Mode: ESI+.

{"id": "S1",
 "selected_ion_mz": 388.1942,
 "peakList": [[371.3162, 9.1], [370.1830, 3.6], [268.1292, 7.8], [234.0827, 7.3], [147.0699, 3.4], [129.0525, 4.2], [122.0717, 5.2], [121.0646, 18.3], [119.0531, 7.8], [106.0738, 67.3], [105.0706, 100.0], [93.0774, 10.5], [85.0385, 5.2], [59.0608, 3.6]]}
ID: Low-mass fragments fit 105.0706 C8H9+, 85.0385 C3H5N2O+. RT 0.6 min.

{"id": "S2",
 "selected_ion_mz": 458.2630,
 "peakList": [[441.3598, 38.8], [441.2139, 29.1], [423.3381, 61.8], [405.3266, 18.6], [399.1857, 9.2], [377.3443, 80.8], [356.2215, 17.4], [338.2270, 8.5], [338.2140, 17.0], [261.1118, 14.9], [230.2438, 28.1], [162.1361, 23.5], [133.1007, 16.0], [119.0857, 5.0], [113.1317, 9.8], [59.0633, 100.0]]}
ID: Low-mass fragments fit 133.1007 C10H13+, 119.0857 C9H11+, 113.1317 C8H17+. RT 1.0 min.

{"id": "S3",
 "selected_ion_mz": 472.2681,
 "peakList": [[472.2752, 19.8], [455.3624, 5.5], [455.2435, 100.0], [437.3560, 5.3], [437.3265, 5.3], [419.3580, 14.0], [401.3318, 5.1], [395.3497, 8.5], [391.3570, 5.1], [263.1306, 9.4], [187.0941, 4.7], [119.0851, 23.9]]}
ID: Mass differences fit NH3 to 455.2435. Low-mass fragments fit 119.0851 C9H11+. RT 1.4 min.

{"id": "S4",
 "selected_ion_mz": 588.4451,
 "peakList": [[588.4479, 100.0, "C32H62NO8+ (precursor)"], [571.4385, 11.7], [571.3937, 11.7], [553.4062, 63.9, "C32H57O7+"], [483.3710, 64.8], [383.3147, 30.5, "C23H43O4+"], [315.1752, 28.0], [227.1268, 16.8, "C12H19O4+"], [171.1037, 10.6, "C12H13N+•"], [125.0994, 3.1]]}
ID: Best ion formula, uncertain: C32H62NO8+. The call may need more than this one scan. RT 3.8 min.

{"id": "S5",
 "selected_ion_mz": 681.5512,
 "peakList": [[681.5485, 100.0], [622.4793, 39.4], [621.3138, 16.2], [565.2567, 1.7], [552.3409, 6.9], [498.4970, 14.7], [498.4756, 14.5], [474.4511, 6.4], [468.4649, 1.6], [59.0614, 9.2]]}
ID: Mass differences fit C3H9N to 622.4793. Low-mass fragments fit 59.0614 C2H7N2+. RT 5.3 min.

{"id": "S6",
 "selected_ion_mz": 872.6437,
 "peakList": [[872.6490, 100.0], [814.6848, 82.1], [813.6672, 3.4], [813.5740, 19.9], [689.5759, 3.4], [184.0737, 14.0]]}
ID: Composition C50H92NNaO7P+; not identified further. RT 8.3 min.

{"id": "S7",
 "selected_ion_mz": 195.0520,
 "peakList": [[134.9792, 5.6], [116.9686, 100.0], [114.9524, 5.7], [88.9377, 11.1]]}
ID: Reads as inorganic or metal-containing ion. RT 8.4 min.

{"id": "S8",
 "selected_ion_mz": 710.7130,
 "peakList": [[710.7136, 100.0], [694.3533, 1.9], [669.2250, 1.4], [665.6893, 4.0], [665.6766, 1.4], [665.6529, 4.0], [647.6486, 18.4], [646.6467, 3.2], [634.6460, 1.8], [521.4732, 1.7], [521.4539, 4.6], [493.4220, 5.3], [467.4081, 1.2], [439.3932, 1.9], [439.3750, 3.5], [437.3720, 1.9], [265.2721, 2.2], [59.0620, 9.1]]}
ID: Mass differences fit CH3NO to 665.6893, C2H7N to 665.6529. RT 9.2 min.

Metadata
Species: Homo sapiens
Sample: clinical group: stopped therapy within 6 months due to arthralgia; time: 3 months; material: serum; method: positive mode; treatment: aromatase inhibitor therapy
Study: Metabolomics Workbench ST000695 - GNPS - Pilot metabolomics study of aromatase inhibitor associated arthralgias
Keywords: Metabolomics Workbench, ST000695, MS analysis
